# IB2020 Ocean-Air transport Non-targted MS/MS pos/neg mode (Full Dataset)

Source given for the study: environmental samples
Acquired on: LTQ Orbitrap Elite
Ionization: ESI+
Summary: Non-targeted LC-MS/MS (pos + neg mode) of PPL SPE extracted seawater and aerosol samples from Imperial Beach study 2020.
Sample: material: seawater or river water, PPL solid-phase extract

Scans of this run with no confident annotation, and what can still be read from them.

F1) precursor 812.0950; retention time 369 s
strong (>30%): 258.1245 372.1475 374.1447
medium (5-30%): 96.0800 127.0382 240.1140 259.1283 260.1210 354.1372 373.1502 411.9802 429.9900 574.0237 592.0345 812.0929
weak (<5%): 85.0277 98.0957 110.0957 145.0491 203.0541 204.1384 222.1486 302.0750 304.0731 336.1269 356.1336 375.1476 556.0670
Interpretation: Small ions: 127.0382 C6H7O3+, 96.0800 C6H10N+.

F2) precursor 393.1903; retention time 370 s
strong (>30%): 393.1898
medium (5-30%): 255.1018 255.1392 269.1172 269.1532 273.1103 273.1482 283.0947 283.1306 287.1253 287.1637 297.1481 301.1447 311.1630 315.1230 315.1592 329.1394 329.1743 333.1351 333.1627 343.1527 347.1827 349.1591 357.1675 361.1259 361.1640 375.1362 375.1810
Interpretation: Composition C21H29O7+; not identified further. A better scan would help confirm this.

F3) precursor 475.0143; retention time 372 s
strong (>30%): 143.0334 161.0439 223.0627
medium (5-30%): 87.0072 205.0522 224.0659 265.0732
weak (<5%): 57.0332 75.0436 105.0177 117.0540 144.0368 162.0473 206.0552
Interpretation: Reads as metal adduct ion.

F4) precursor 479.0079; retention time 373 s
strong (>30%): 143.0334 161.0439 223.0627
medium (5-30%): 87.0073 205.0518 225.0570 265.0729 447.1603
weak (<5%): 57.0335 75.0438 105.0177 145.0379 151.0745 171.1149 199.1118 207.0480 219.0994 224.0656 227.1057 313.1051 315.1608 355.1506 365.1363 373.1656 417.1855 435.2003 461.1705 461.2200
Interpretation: Small ions: 161.0439 C6H9O5+, 143.0334 C6H7O4+, 87.0073 C3H3O3+.

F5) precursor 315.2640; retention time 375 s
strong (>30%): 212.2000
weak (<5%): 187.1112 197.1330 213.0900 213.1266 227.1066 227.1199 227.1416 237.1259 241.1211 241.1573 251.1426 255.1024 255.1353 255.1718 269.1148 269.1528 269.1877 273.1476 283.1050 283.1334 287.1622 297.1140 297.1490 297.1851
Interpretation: Likely 2-[3-(decanoylamino)propyl-dimethylazaniumyl]acetate, CCCCCCCCCC(=O)NCCC[N+](C)(C)CC(=O)[O-] (C17H34N2O3, [M+H]+).
Possible structures for C17H34N2O3 [M+H]+ (probability): 2-[3-(decanoylamino)propyl-dimethylazaniumyl]acetate, CCCCCCCCCC(=O)NCCC[N+](C)(C)CC(=O)[O-]: 72% | none of these: 28%
Peak formulas, by exact mass: 212.2000: C13H26NO+ (*CCCNC(=O)CCCCCCCCC)

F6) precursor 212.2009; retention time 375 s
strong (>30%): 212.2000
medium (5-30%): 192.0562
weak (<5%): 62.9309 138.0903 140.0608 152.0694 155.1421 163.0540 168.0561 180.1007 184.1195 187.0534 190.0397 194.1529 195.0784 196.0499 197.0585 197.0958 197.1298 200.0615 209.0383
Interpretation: Ion formula probably C13H26NO+. This spectrum alone may not be enough to confirm it.

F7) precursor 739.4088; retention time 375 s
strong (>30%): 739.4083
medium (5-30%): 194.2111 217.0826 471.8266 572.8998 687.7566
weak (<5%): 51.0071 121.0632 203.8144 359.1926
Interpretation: Ion formula probably C33H64NaO16+. A better scan would help confirm this.

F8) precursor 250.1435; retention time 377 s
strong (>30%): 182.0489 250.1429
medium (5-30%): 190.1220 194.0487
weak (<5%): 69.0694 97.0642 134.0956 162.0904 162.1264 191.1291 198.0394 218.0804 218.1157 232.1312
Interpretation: Composition C14H20NO3+; not identified further.

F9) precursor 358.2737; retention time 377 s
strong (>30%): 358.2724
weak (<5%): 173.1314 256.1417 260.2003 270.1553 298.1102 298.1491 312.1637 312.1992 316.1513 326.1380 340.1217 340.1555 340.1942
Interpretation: Ion formula probably C23H36NO2+. A better scan would help confirm this.

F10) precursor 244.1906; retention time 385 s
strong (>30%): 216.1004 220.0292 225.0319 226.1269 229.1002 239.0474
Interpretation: Ion formula probably C13H26NO3+. A better scan would help confirm this.

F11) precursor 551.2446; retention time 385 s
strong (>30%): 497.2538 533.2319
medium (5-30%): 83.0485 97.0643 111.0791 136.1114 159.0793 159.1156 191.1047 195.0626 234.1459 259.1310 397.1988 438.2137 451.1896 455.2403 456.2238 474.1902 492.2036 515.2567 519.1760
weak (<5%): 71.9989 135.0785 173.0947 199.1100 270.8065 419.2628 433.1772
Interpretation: Losses from the precursor: H2O to 533.2319. Small ions: 159.1156 C12H15+, 159.0793 C11H11O+, 136.1114 C9H14N+, 97.0643 C6H9O+, 83.0485 C5H7O+.

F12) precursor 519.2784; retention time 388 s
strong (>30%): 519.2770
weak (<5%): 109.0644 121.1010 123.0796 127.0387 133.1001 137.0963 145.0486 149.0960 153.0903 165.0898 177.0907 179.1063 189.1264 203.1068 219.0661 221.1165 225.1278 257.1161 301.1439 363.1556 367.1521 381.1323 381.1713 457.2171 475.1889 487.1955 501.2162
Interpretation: Ion formula probably C23H44NaO11+. This ion alone may not settle the call.
Peak formulas, by exact mass: 109.0644: C7H9O+ | 121.1010: C9H13+ | 123.0796: C8H11O+ | 127.0387: C6H7O3+ | 133.1001: C10H13+ | 137.0963: C9H13O+ | 145.0486: C6H9O4+ | 149.0960: C10H13O+ | 153.0903: C9H13O2+ | 165.0898: C10H13O2+ | 177.0907: C11H13O2+ | 179.1063: C11H15O2+ | 189.1264: C13H17O+ | 221.1165: C13H17O3+ | 257.1161: C16H17O3+ | 381.1713: C14H30NaO10+ | 519.2770: precursor

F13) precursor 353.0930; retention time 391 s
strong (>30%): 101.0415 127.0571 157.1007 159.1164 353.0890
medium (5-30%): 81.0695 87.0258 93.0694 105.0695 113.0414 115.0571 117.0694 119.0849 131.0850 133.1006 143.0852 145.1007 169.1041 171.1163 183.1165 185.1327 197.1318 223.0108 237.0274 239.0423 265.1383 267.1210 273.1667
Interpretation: Small ions: 171.1163 C13H15+, 157.1007 C12H13+, 145.1007 C11H13+, 143.0852 C11H11+, 133.1006 C10H13+, 131.0850 C10H11+, 119.0849 C9H11+, 117.0694 C9H9+, 105.0695 C8H9+, 93.0694 C7H9+, 81.0695 C6H9+. Formula candidates: C17H18N2NaO3S+ 0.14.

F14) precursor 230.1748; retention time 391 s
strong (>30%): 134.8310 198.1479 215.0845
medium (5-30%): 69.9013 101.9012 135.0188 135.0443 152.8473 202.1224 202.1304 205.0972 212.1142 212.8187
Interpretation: Composition C12H24NO3+; not identified further. A better scan would help confirm this.

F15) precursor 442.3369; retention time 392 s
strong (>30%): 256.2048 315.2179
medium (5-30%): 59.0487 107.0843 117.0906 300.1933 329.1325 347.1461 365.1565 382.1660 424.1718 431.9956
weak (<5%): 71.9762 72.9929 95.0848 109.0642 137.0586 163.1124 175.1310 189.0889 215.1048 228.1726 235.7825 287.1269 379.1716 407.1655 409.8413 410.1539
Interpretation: Composition C21H48NO8+; not identified further. A better scan would help confirm this. Much of the strong signal is not assigned to this ion.

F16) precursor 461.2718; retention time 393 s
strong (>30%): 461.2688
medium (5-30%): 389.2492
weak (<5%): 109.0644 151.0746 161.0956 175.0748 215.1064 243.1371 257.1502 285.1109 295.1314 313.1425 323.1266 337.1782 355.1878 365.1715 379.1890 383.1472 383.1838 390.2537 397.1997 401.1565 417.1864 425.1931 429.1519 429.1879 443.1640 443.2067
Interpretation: Ion C21H42NaO9+, likely [M+Na]+ of C21H42O9; structure open. A better scan would help confirm this.
Possible structures for C21H42O9 [M+Na]+ (probability): CCCCCCOCCOCCOCCOCCOCCOCCOCCC(=O)O: 42% | CC(O)COC(C)COC(C)COC(C)COC(C)COC(C)COCCC(=O)O: 6% | none of these: 52%
Peak formulas, by exact mass: 389.2492: C18H38NaO7+ (C3H4O2 lost) | 461.2688: precursor

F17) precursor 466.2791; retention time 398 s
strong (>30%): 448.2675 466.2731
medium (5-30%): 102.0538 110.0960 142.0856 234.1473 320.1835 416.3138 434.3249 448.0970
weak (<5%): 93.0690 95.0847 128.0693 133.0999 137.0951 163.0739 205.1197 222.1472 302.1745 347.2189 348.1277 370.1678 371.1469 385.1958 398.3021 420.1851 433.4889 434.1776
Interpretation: Ion formula probably C25H40NO7+.
Peak formulas, by exact mass: 102.0538: C4H8NO2+ | 110.0960: C7H12N+ | 142.0856: C7H12NO2+ | 234.1473: C14H20NO2+ | 320.1835: C18H26NO4+ | 448.2675: C25H38NO6+ (H2O lost) | 466.2731: precursor

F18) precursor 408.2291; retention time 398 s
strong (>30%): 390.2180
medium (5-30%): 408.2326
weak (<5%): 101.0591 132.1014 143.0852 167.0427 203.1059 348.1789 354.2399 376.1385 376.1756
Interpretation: Ion formula probably C23H35ClNO3+.
Possible structures for C23H34ClNO3 [M+H]+ (probability): CCCCCC(O)c1ccc(N2CCC(Cl)C2CC=CCCCC(=O)O)cc1: 36% | Pinnarine, CC1=CCC2CCCC3(CCCC3C(C)C=CC(O)C=C(Cl)CCOC1=O)N2: 11% | none of these: 53%
Peak formulas, by exact mass: 132.1014: C6H14NO2+ | 390.2180: C23H33ClNO2+ (H2O lost) | 408.2326: precursor

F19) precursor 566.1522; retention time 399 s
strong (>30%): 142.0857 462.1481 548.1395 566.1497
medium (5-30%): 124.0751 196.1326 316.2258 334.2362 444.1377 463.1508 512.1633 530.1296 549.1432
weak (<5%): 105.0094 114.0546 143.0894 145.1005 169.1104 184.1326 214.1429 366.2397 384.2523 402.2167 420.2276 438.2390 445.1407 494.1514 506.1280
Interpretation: Losses from the precursor: H2O to 548.1395, 2 H2O to 530.1296. Small ions: 142.0857 C7H12NO2+, 124.0751 C7H10NO+. Formula candidates: C28H34KNO5PS+ 0.21.
